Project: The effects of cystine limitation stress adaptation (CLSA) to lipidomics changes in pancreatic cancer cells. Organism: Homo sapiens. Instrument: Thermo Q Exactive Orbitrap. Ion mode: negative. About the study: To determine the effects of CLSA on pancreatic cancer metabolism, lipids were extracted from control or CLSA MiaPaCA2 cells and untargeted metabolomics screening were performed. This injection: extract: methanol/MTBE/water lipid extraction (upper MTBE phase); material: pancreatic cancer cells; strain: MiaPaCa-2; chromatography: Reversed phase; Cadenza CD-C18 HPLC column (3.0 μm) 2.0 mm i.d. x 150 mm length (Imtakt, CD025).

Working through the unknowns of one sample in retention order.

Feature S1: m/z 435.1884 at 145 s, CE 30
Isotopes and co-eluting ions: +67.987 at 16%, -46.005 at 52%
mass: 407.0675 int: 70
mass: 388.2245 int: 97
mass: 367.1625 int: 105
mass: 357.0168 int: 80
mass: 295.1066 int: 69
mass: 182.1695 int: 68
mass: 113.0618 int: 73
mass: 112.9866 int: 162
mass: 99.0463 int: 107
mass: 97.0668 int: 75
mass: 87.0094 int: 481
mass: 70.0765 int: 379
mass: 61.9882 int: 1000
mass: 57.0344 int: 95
Small ions: 97.0668 C6H9O-, 87.0094 C3H3O3-, 57.0344 C3H5O-. No confident formula. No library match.

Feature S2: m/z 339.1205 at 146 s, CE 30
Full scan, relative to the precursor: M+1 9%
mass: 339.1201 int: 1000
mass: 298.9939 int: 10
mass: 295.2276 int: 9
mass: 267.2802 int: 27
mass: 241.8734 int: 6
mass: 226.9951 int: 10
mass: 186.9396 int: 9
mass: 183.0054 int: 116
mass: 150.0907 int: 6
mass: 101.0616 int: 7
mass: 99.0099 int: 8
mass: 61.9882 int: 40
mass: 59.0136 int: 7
Small ions: 101.0616 C5H9O2-, 59.0136 C2H3O2-. Candidate ion formulas, none certain: C15H19N2O7- 0.42. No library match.

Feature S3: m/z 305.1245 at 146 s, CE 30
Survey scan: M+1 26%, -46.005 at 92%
mass: 244.9839 int: 280
mass: 220.9846 int: 176
mass: 201.0148 int: 132
mass: 181.0087 int: 143
mass: 174.9567 int: 370
mass: 137.0616 int: 127 ann: C8H9O2-
mass: 112.9866 int: 114
mass: 99.0462 int: 260 ann: C5H7O2-
mass: 97.0668 int: 143 ann: C6H9O-
mass: 87.0094 int: 1000 ann: C3H3O3-
mass: 73.0297 int: 163 ann: C3H5O2-
mass: 61.9882 int: 366
mass: 59.0136 int: 129 ann: C2H3O2-
mass: 57.0343 int: 133 ann: C3H5O-
Best ion formula, uncertain: C13H21O8-. This ion alone may not settle the call.

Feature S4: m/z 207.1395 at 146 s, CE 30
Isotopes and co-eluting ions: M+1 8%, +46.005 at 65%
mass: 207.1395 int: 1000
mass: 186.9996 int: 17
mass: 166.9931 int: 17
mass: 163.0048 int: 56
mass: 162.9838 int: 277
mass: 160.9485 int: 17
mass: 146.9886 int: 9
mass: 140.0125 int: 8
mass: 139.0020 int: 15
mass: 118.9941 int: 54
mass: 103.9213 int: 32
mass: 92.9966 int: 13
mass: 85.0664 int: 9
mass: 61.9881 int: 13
Best ion formula, uncertain: C13H19O2-. This ion alone may not settle the call.

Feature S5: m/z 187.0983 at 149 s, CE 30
mass: 187.0983 int: 930 ann: C9H15O4- precursor
mass: 169.0876 int: 37
mass: 143.1088 int: 49 ann: C8H15O2-
mass: 143.0722 int: 313 ann: C7H11O3-
mass: 141.1295 int: 526
mass: 129.0567 int: 48 ann: C6H9O3-
mass: 126.1016 int: 48
mass: 125.0981 int: 1000 ann: C8H13O-
mass: 125.0618 int: 66 ann: C7H9O2-
mass: 119.0360 int: 34
mass: 97.0668 int: 33
mass: 87.0094 int: 62 ann: C3H3O3-
mass: 59.0137 int: 125 ann: C2H3O2-
mass: 57.0343 int: 35
Likely formula C9H16O4 ([M-H]-, ion C9H15O4-). This scan alone may not settle the call. The spectrum may be mixed.
Chance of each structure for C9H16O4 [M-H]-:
Azelaic acid, O=C(O)CCCCCCCC(=O)O 0.27
Aspinonene, CC(O)C=CC(O)(CO)C1OC1C 0.03
none of these 0.70

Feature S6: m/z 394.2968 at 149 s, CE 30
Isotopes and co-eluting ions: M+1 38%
mass: 330.9811 int: 142
mass: 305.1064 int: 72
mass: 258.0388 int: 100
mass: 233.8429 int: 63
mass: 174.9565 int: 90
mass: 90.0284 int: 66
mass: 61.9882 int: 1000
mass: 59.0136 int: 109 ann: C2H3O2-
mass: 54.9982 int: 71
Best ion formula, uncertain: C23H40NO4-.

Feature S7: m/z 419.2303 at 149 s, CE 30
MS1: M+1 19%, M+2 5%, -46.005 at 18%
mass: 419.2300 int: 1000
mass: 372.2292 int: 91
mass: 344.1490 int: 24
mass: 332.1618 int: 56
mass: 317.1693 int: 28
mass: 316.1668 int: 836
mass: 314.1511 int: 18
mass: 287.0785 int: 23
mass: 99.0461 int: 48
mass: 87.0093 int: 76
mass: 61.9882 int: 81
Small ions: 87.0093 C3H3O3-. Candidate ion formulas, none certain: C21H31N4O5- 0.32. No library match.

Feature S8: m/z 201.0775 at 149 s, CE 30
mass: 201.0775 int: 522 ann: C9H13O5- precursor
mass: 183.1033 int: 165
mass: 157.0877 int: 164 ann: C8H13O3-
mass: 155.1451 int: 230
mass: 141.0568 int: 70 ann: C7H9O3-
mass: 139.1138 int: 244
mass: 127.0410 int: 153 ann: C6H7O3-
mass: 113.0619 int: 328 ann: C6H9O2-
mass: 103.0046 int: 169 ann: C3H3O4-
mass: 99.0463 int: 144
mass: 97.0668 int: 76 ann: C6H9O-
mass: 87.0094 int: 1000 ann: C3H3O3-
mass: 59.0137 int: 628 ann: C2H3O2-
mass: 57.0344 int: 178 ann: C3H5O-
Best ion formula, uncertain: C9H13O5-. The spectrum may be mixed.

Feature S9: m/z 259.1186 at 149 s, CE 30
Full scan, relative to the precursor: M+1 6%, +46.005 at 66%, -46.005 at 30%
mass: 259.1188 int: 610 ann: C12H19O6- precursor
mass: 215.0926 int: 86 ann: C10H15O5-
mass: 213.1502 int: 85
mass: 174.9994 int: 209
mass: 154.9934 int: 129
mass: 153.0929 int: 100 ann: C9H13O2-
mass: 146.9397 int: 167
mass: 113.0619 int: 85 ann: C6H9O2-
mass: 111.0824 int: 127 ann: C7H11O-
mass: 99.0461 int: 178 ann: C5H7O2-
mass: 87.0094 int: 1000 ann: C3H3O3-
mass: 73.0296 int: 96 ann: C3H5O2-
mass: 59.0137 int: 722 ann: C2H3O2-
mass: 57.0343 int: 124 ann: C3H5O-
Best ion formula, uncertain: C12H19O6-.

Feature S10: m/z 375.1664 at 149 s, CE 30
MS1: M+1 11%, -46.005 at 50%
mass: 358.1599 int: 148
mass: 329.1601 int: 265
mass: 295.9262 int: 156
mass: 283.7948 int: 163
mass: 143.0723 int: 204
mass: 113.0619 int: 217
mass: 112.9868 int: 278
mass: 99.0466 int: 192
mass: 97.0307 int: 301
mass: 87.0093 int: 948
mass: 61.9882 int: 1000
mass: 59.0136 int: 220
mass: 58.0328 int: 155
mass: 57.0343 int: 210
Best ion formula, uncertain: C17H27O9-. This spectrum alone may not be enough to confirm it.

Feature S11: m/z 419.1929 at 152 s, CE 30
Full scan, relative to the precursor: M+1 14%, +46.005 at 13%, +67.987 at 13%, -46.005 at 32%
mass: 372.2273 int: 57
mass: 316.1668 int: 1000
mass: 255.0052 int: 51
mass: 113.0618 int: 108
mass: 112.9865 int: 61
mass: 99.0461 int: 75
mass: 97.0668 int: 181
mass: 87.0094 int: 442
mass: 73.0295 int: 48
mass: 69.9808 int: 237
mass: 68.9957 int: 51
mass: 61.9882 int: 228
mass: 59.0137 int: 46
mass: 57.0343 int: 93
Best ion formula, uncertain: C19H31O10-. This spectrum alone may not be enough to confirm it.

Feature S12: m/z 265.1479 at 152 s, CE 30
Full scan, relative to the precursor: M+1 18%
mass: 265.1478 int: 1000 ann: C12H25O4S- precursor
mass: 112.9867 int: 83
mass: 96.9611 int: 206 ann: HO4S-
mass: 68.9957 int: 13
mass: 61.9882 int: 17
[M-H]- of C12H26O4S; probably Dodecyl sulfate, CCCCCCCCCCCCOS(=O)(=O)O or a near isomer. Likely class: Organic sulfuric acids and derivatives. This scan alone may not settle the call.
Chance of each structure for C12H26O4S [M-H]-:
Dodecyl sulfate, CCCCCCCCCCCCOS(=O)(=O)O 0.85
none of these 0.15

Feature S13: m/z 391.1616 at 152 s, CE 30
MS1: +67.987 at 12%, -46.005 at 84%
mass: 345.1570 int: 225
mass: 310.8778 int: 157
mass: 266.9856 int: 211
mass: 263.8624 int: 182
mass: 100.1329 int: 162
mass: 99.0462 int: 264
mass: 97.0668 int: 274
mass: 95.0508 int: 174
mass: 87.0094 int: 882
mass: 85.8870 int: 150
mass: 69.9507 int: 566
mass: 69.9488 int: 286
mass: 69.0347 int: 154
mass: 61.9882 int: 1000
Precursor loses CH2O2 to 345.1570. Small ions: 95.0508 C6H7O-, 87.0094 C3H3O3-, 69.0347 C4H5O-. No confident formula. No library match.

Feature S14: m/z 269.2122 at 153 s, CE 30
mass: 269.2121 int: 1000 ann: C16H29O3- precursor
mass: 251.2019 int: 15 ann: C16H27O2-
mass: 225.2229 int: 42 ann: C15H29O-
mass: 225.1864 int: 45 ann: C14H25O2-
mass: 225.1502 int: 14 ann: C13H21O3-
mass: 207.1760 int: 31 ann: C14H23O-
mass: 201.1499 int: 16 ann: C11H21O3-
mass: 164.9976 int: 18
mass: 132.9802 int: 127
mass: 115.0773 int: 38 ann: C6H11O2-
mass: 97.0667 int: 17 ann: C6H9O-
mass: 87.0093 int: 32 ann: C3H3O3-
mass: 59.0137 int: 53 ann: C2H3O2-
mass: 57.0343 int: 17 ann: C3H5O-
Ion formula C16H29O3-; adduct and structure open. The spectrum may be mixed.

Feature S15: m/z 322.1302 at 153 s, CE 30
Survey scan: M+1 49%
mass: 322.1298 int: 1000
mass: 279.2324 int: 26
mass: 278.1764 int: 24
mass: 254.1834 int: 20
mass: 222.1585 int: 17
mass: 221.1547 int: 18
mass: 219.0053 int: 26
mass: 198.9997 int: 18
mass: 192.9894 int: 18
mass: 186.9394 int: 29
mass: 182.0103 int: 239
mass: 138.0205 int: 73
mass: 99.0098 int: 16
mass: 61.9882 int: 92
No confident formula. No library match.

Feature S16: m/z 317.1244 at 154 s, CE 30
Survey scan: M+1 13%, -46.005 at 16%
mass: 317.1235 int: 89 ann: C14H21O8- precursor
mass: 289.2173 int: 36
mass: 271.1186 int: 192 ann: C13H19O6-
mass: 138.0207 int: 81
mass: 113.0619 int: 113
mass: 112.9867 int: 1000
mass: 99.0462 int: 342 ann: C5H7O2-
mass: 97.0668 int: 76 ann: C6H9O-
mass: 95.0511 int: 42 ann: C6H7O-
mass: 87.0458 int: 78 ann: C4H7O2-
mass: 87.0094 int: 278 ann: C3H3O3-
mass: 85.0301 int: 34
mass: 59.0136 int: 143 ann: C2H3O2-
mass: 57.0344 int: 193 ann: C3H5O-
Best ion formula, uncertain: C14H21O8-. This ion alone may not settle the call.

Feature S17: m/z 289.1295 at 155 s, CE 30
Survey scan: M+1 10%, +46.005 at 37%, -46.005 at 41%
mass: 289.1292 int: 193 ann: C13H21O7- precursor
mass: 185.0824 int: 203 ann: C9H13O4-
mass: 174.9564 int: 185
mass: 113.0618 int: 254 ann: C6H9O2-
mass: 112.9866 int: 232
mass: 97.0669 int: 295 ann: C6H9O-
mass: 97.0303 int: 89 ann: C5H5O2-
mass: 95.0511 int: 165 ann: C6H7O-
mass: 87.0457 int: 203 ann: C4H7O2-
mass: 87.0094 int: 1000 ann: C3H3O3-
mass: 71.0138 int: 250 ann: C3H3O2-
mass: 59.9851 int: 83
mass: 59.0137 int: 296 ann: C2H3O2-
mass: 57.0344 int: 260 ann: C3H5O-
Best ion formula, uncertain: C13H21O7-.

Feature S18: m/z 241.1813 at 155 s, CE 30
mass: 241.1813 int: 1000 ann: C14H25O3- precursor
mass: 198.1588 int: 36
mass: 197.1916 int: 55 ann: C13H25O-
mass: 197.1553 int: 628 ann: C12H21O2-
mass: 197.1192 int: 70 ann: C11H17O3-
mass: 173.0461 int: 122
mass: 157.0090 int: 54
mass: 153.0930 int: 56 ann: C9H13O2-
mass: 127.0411 int: 65 ann: C6H7O3-
mass: 97.0669 int: 59 ann: C6H9O-
mass: 87.0094 int: 142 ann: C3H3O3-
mass: 69.0859 int: 36
mass: 59.0136 int: 49 ann: C2H3O2-
mass: 57.0343 int: 46 ann: C3H5O-
Best ion formula, uncertain: C14H25O3-. The spectrum may be mixed.

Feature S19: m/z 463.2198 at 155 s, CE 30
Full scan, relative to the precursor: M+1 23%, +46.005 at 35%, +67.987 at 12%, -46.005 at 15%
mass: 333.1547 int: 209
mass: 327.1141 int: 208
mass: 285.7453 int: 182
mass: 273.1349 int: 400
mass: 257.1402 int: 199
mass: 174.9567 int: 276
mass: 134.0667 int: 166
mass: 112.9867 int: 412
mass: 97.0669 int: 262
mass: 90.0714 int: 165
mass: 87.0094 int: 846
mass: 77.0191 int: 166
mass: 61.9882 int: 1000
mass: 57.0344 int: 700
Small ions: 87.0094 C3H3O3-, 57.0344 C3H5O-. No confident formula. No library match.

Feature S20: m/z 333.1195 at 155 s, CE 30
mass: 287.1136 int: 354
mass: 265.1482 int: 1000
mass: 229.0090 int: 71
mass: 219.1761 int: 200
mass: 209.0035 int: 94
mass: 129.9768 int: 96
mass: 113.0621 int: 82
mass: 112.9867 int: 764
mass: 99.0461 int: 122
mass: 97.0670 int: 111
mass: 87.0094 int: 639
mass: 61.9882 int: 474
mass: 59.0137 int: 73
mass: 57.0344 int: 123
Ion formula C14H21O9-; adduct and structure open. This ion alone may not settle the call. The spectrum may be mixed.

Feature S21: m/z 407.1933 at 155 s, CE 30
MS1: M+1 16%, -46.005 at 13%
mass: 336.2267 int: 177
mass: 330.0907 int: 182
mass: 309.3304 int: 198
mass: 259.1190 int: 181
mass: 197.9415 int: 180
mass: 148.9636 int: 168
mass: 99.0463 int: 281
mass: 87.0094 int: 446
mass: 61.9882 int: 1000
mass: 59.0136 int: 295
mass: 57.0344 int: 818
Candidate ion formulas, none certain: C19H27N4O6- 0.52. Under C19H27N4O6-: peaks explained: 87.0094 C3H3O3-, 59.0136 C2H3O2-, 57.0344 C3H5O-. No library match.

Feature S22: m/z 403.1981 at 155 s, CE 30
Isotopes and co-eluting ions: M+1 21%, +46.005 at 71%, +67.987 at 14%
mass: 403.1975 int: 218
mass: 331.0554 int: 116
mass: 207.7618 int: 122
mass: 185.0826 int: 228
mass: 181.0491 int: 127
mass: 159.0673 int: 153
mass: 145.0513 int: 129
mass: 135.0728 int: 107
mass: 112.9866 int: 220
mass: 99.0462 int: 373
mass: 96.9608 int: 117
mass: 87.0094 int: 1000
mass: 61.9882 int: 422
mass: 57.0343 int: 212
Small ions: 87.0094 C3H3O3-, 57.0343 C3H5O-. No confident formula. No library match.

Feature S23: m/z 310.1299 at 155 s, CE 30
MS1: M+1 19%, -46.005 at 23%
mass: 310.1300 int: 1000 ann: C15H20NO6- precursor
mass: 306.9220 int: 19
mass: 305.0589 int: 17
mass: 293.2125 int: 129
mass: 267.2332 int: 35
mass: 249.2234 int: 18
mass: 206.8531 int: 14
mass: 182.0103 int: 491 ann: C7H4NO5-
mass: 174.9568 int: 304
mass: 146.9621 int: 19
mass: 138.0207 int: 221 ann: C6H4NO3-
mass: 85.9456 int: 14
mass: 61.9883 int: 26
mass: 54.9739 int: 14
Best ion formula, uncertain: C15H20NO6-.

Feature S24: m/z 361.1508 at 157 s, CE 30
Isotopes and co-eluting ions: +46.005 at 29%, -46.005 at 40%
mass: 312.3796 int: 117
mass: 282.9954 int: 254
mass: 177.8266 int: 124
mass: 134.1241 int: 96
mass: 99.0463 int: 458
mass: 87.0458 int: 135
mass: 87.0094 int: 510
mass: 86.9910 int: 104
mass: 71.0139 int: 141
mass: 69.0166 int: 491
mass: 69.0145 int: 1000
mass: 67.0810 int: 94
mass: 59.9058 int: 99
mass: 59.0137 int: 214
Small ions: 87.0458 C4H7O2-, 87.0094 C3H3O3-, 71.0139 C3H3O2-, 59.0137 C2H3O2-. No confident formula. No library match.

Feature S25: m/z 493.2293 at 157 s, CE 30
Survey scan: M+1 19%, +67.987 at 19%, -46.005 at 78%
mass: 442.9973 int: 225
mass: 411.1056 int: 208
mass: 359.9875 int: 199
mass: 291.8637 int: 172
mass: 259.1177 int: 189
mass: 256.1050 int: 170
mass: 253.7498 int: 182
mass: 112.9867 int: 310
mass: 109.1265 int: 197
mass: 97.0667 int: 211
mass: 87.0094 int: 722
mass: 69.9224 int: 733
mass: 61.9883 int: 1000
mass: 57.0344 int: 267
Small ions: 97.0667 C6H9O-, 87.0094 C3H3O3-, 57.0344 C3H5O-. No confident formula. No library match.

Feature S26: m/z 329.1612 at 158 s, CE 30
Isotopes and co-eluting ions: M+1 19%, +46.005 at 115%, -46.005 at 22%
mass: 329.1607 int: 1000 ann: C16H25O7- precursor
mass: 293.2122 int: 324
mass: 143.0722 int: 628 ann: C7H11O3-
mass: 113.0619 int: 122 ann: C6H9O2-
mass: 112.9866 int: 309
mass: 97.0307 int: 95
mass: 90.9344 int: 89
mass: 87.0094 int: 847 ann: C3H3O3-
mass: 85.0300 int: 72 ann: C4H5O2-
mass: 75.0089 int: 69 ann: C2H3O3-
mass: 71.0139 int: 88 ann: C3H3O2-
mass: 61.9882 int: 120
mass: 59.0136 int: 334 ann: C2H3O2-
mass: 57.0344 int: 250 ann: C3H5O-
Best ion formula, uncertain: C16H25O7-. This spectrum alone may not be enough to confirm it.

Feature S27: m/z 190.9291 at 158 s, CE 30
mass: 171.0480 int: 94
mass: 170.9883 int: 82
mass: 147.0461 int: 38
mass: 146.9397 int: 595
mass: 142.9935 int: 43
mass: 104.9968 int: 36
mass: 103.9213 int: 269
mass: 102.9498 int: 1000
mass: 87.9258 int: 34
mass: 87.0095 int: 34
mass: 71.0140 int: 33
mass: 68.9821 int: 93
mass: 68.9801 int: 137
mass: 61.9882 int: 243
Likely inorganic or metal-containing ion.

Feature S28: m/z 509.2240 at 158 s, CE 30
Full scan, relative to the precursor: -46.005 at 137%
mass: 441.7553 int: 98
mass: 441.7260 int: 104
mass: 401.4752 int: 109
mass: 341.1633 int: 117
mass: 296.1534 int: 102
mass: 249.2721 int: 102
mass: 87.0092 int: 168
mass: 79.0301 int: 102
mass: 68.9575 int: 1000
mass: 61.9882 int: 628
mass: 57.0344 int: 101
Small ions: 87.0092 C3H3O3-, 79.0301 C4H3N2-, 57.0344 C3H5O-. No confident formula. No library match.

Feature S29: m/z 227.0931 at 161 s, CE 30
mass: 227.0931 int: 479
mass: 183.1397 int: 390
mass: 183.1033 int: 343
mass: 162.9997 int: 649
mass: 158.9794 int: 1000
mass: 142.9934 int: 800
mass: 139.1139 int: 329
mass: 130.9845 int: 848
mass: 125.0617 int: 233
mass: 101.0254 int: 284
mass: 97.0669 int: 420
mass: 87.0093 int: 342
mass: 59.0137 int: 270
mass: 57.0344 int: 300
Best ion formula, uncertain: C11H15O5-. This ion alone may not settle the call. The spectrum may be mixed.
